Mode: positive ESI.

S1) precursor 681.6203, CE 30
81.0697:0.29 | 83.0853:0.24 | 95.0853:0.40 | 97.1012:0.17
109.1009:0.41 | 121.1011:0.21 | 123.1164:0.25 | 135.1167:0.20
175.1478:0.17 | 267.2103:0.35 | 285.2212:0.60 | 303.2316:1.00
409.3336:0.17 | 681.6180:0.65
Ion formula probably C42H82NO5+. tR 1132 s.

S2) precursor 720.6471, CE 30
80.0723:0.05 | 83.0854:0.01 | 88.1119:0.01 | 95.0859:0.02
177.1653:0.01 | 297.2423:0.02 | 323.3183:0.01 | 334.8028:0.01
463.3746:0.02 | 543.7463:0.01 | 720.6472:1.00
Ion formula probably C43H87NNaO5+. This ion alone may not settle the call. Confidence 0.73. tR 1128 s.
Peak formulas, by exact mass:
  83.0854 C6H11+
  88.1119 C5H14N+
  95.0859 C7H11+
  297.2423 C18H33O3+
  463.3746 C27H52NaO4+
  720.6472 C43H87NNaO5+ precursor

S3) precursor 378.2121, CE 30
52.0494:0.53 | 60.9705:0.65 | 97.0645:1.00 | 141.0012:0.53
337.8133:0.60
Ion formula probably C17H32NO8+. This scan alone may not settle the call. Some main peaks are unassigned, so the spectrum may be mixed. tR 1130 s.

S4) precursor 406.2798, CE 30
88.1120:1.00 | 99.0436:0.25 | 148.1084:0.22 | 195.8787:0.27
Ion formula probably C20H40NO7+. This scan alone may not settle the call. Confidence 0.83. The spectrum may be mixed. tR 1132 s.
Peak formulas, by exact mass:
  88.1120 C5H14N+
  99.0436 C5H7O2+

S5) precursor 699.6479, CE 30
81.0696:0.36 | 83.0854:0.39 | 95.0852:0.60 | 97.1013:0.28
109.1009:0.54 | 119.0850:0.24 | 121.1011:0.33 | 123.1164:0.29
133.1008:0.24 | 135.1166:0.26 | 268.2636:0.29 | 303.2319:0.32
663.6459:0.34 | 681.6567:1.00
Fragments with one fitting formula: 135.1166 C10H15+, 133.1008 C10H13+, 123.1164 C9H15+, 121.1011 C9H13+, 119.0850 C9H11+, 109.1009 C8H13+, 97.1013 C7H13+, 95.0852 C7H11+, 83.0854 C6H11+, 81.0696 C6H9+. tR 1132 s.

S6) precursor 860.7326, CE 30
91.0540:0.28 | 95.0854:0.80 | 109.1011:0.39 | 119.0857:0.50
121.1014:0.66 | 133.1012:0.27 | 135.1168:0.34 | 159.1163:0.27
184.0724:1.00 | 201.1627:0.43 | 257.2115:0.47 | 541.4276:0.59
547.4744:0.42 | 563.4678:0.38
Fragments with one fitting formula: 159.1163 C12H15+, 135.1168 C10H15+, 133.1012 C10H13+, 119.0857 C9H11+, 109.1011 C8H13+, 95.0854 C7H11+, 91.0540 C7H7+. tR 1129 s.

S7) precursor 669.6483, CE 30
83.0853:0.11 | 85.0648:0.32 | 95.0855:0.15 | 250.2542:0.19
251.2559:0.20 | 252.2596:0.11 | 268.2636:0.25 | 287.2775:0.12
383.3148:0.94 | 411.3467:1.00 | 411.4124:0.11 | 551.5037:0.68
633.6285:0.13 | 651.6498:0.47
Fragments with one fitting formula: 95.0855 C7H11+, 85.0648 C5H9O+, 83.0853 C6H11+. Tentative formulas, best first: C41H85N2O4+ 0.09. tR 1128 s.

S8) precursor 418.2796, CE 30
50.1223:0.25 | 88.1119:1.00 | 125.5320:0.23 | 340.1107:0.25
Ion formula probably C21H40NO7+. This scan alone may not settle the call. Confidence 0.84. The spectrum may be mixed. tR 1130 s.
Peak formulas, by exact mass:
  88.1119 C5H14N+

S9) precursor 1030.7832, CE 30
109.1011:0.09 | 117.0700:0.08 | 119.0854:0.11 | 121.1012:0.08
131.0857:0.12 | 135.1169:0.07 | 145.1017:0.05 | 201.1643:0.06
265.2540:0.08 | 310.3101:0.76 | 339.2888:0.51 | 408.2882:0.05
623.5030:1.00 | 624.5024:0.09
Ion C61H109NO9P+, likely [M+H]+ of C61H108NO9P; structure open. Confidence 0.96. tR 1129 s.
Chance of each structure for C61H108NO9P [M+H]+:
  CCC=CCC=CCC=CCC=CCC=CCCCC(=O)OC(COC(=O)CCCCCCCC=CCCCCCCCC)COP(=O)(O)OCCNC(=O)CCCCCCCCCCCCCCCCC, p=28%
  CCC=CCC=CCC=CCC=CCC=CCCCC(=O)OCC(COP(=O)(O)OCCNC(=O)CCCCCCCCCCCCCCCCC)OC(=O)CCCCCCCC=CCCCCCCCC, p=19%
  none of these, p=53%
Peak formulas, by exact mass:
  109.1011 C8H13+
  117.0700 C9H9+
  119.0854 C9H11+
  121.1012 C9H13+
  131.0857 C10H11+
  135.1169 C10H15+
  145.1017 C11H13+
  201.1643 C15H21+
  310.3101 C20H40NO+
  339.2888 C21H39O3+
  408.2882 C27H38NO2+
  623.5030 C41H67O4+

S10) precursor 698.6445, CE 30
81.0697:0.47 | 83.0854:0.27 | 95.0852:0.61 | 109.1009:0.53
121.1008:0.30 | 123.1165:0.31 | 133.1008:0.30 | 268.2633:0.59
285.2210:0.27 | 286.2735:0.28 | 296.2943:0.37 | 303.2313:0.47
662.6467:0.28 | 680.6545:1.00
Fragments with one fitting formula: 133.1008 C10H13+, 123.1165 C9H15+, 121.1008 C9H13+, 109.1009 C8H13+, 95.0852 C7H11+, 83.0854 C6H11+, 81.0697 C6H9+. tR 1131 s.

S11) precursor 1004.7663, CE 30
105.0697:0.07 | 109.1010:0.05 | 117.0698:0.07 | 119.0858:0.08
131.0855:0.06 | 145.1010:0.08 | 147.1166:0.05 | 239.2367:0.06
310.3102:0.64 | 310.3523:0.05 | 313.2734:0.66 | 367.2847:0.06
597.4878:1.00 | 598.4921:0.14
Tentatively CCC=CCC=CCC=CCC=CCC=CCCCC(=O)OCC(COP(=O)(O)OCCNC(=O)CCCCCCCCCCCCCCCCC)OC(=O)CCCCCCCCCCCCCCC or a related isomer (C59H106NO9P, [M+H]+). Class: Glycerophospholipids. Confidence 0.53. tR 1130 s.
Chance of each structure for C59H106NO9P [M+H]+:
  CCC=CCC=CCC=CCC=CCC=CCCCC(=O)OC(COC(=O)CCCCCCCCCCCCCCC)COP(=O)(O)OCCNC(=O)CCCCCCCCCCCCCCCCC, p=27%
  CCC=CCC=CCC=CCC=CCC=CCCCC(=O)OCC(COP(=O)(O)OCCNC(=O)CCCCCCCCCCCCCCCCC)OC(=O)CCCCCCCCCCCCCCC, p=22%
  none of these, p=51%
Peak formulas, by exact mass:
  105.0697 C8H9+
  109.1010 C8H13+
  117.0698 C9H9+
  119.0858 C9H11+
  131.0855 C10H11+
  145.1010 C11H13+
  147.1166 C11H15+
  239.2367 C16H31O+
  310.3102 C20H40NO+
  313.2734 C19H37O3+
  597.4878 C39H65O4+

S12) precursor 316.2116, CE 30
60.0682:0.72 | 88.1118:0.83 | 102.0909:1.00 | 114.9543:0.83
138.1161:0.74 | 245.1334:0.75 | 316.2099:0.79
Ion formula probably C16H30NO5+. This scan alone may not settle the call. Some main peaks are unassigned, so the spectrum may be mixed. The spectrum may be mixed. tR 1129 s.

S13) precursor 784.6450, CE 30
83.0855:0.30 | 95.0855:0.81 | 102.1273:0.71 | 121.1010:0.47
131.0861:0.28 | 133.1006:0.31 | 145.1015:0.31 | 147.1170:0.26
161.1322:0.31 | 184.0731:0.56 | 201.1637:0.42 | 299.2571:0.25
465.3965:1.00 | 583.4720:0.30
Fragments with one fitting formula: 161.1322 C12H17+, 147.1170 C11H15+, 133.1006 C10H13+, 121.1010 C9H13+, 102.1273 C6H16N+, 95.0855 C7H11+, 83.0855 C6H11+. tR 1132 s.

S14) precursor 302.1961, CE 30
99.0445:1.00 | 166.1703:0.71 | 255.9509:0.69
Ion formula probably C15H28NO5+. This scan alone may not settle the call. Confidence 0.79. tR 1128 s.
Peak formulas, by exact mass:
  99.0445 C5H7O2+

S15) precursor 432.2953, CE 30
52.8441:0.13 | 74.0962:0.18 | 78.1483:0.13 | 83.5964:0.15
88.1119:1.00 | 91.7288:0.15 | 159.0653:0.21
Ion formula probably C22H42NO7+. This scan alone may not settle the call. Confidence 0.88. The spectrum may be mixed. tR 1130 s.
Peak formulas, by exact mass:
  74.0962 C4H12N+
  88.1119 C5H14N+
  159.0653 C7H11O4+

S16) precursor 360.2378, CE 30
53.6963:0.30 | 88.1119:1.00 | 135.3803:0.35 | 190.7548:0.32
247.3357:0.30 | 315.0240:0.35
Ion formula probably C18H34NO6+. This scan alone may not settle the call. Some main peaks are unassigned, so the spectrum may be mixed. tR 1127 s.

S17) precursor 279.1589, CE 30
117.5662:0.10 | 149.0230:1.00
Composition C16H23O4+; not identified further. Class: Benzene and substituted derivatives. This scan alone may not settle the call. Confidence 0.98. tR 1128 s.
Chance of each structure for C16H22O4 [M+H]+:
  Dibutyl phthalate, CCCCOC(=O)c1ccccc1C(=O)OCCCC, p=29%
  Diisobutyl phthalate, CC(C)COC(=O)c1ccccc1C(=O)OCC(C)C, p=9%
  Octyl hydrogen phthalate, CCCCCCCCOC(=O)c1ccccc1C(=O)O, p=6%
  2-(2-methylheptoxycarbonyl)benzoic acid, CCCCCC(C)COC(=O)c1ccccc1C(=O)O, p=3%
  none of these, p=53%
Peak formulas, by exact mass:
  149.0230 C8H5O3+

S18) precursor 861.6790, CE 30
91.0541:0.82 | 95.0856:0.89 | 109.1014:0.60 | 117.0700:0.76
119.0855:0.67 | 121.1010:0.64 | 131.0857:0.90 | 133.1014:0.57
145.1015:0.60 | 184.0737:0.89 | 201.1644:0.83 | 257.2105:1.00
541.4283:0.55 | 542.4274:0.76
Fragments with one fitting formula: 121.1010 C9H13+, 119.0855 C9H11+, 117.0700 C9H9+, 109.1014 C8H13+, 95.0856 C7H11+, 91.0541 C7H7+. tR 1132 s.

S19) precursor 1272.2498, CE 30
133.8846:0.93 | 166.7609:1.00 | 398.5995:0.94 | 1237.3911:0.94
Ion formula probably C82H163N2O6+. This ion alone may not settle the call. Some main peaks are unassigned, so the spectrum may be mixed. tR 1128 s.

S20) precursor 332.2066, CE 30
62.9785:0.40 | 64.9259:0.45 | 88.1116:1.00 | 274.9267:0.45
Ion formula probably C16H30NO6+. This ion alone may not settle the call. Some main peaks are unassigned, so the spectrum may be mixed. tR 1132 s.

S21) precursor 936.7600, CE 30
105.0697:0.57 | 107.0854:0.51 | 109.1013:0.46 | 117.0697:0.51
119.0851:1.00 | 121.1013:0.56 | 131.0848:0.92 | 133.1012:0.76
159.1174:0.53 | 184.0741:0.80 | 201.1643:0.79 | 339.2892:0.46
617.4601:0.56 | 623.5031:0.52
Fragments with one fitting formula: 133.1012 C10H13+, 131.0848 C10H11+, 121.1013 C9H13+, 119.0851 C9H11+, 117.0697 C9H9+, 109.1013 C8H13+, 107.0854 C8H11+, 105.0697 C8H9+. The spectrum may be mixed. tR 1129 s.

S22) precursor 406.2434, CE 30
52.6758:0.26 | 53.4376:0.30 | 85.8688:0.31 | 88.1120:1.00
Ion formula probably C19H36NO8+. This ion alone may not settle the call. Confidence 0.75. tR 1130 s.
Peak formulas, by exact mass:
  88.1120 C5H14N+

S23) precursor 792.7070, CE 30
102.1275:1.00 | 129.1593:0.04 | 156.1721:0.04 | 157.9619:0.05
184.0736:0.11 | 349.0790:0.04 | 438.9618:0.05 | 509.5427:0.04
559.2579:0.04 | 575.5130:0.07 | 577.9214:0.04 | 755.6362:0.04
Ion formula probably C49H94NO6+. This scan alone may not settle the call. Confidence 0.83. tR 1130 s.
Peak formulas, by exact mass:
  102.1275 C6H16N+
  184.0736 C9H12O4+•

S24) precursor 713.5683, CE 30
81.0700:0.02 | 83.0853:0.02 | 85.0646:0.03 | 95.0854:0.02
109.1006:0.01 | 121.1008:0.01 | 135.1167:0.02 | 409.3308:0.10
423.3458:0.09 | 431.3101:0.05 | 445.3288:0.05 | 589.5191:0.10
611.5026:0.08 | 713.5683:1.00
Ion formula probably C43H78NaO6+. tR 1129 s.
Peak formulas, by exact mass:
  81.0700 C6H9+
  83.0853 C6H11+
  85.0646 C5H9O+
  95.0854 C7H11+
  109.1006 C8H13+
  121.1008 C9H13+
  135.1167 C10H15+
  409.3308 C25H45O4+
  423.3458 C26H47O4+
  445.3288 C26H46NaO4+
  589.5191 C38H69O4+
  611.5026 C40H67O4+
  713.5683 C43H78NaO6+ precursor

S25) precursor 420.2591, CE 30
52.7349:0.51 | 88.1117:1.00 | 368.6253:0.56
Ion formula probably C20H38NO8+. This ion alone may not settle the call. Some main peaks are unassigned, so the spectrum may be mixed. tR 1132 s.

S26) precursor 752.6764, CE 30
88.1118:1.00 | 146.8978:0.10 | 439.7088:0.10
Ion formula probably C46H90NO6+. Confidence 0.52. tR 1132 s.

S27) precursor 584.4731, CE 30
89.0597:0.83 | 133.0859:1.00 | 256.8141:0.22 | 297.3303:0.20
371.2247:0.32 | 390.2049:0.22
Ion formula probably C30H66NO9+. This scan alone may not settle the call. Confidence 0.70. tR 1131 s.
Chance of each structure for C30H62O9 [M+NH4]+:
  CCCCCCCCCCCCCCOCCOCCOCCOCCOCCOCCOCCOCCO, p=19%
  CCCCCCCCOCCOCCOCCOCCOCCOCCOCCOCCOCCCCCC, p=3%
  CCCCCCCOCCOCCOCCOCCOCCOCCOCCOCCOCCCCCCC, p=3%
  none of these, p=75%
Peak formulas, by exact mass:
  89.0597 C4H9O2+
  133.0859 C6H13O3+

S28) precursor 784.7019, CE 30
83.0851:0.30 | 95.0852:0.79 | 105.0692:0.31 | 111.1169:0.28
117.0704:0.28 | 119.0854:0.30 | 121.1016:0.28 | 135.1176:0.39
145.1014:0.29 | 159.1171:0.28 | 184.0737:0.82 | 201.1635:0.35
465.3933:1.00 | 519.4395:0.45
Fragments with one fitting formula: 119.0854 C9H11+, 111.1169 C8H15+, 105.0692 C8H9+, 95.0852 C7H11+, 83.0851 C6H11+. The spectrum may be mixed. tR 1130 s.

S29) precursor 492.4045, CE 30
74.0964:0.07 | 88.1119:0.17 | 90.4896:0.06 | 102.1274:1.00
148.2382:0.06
Ion formula probably C30H54NO4+. Confidence 0.80. tR 1130 s.

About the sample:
Source: Caenorhabditis elegans
MS platform: Thermo Orbitrap ID-X Tribrid
Genotype: wild type
Method: positive mode lipidomics, C18
Medium: NGM plates with OP50, 51 mM NaCl
Time: day 1 adult
Material: whole worms (day 1 adults)
This injection: sample source: C.Elegans tissue
Study: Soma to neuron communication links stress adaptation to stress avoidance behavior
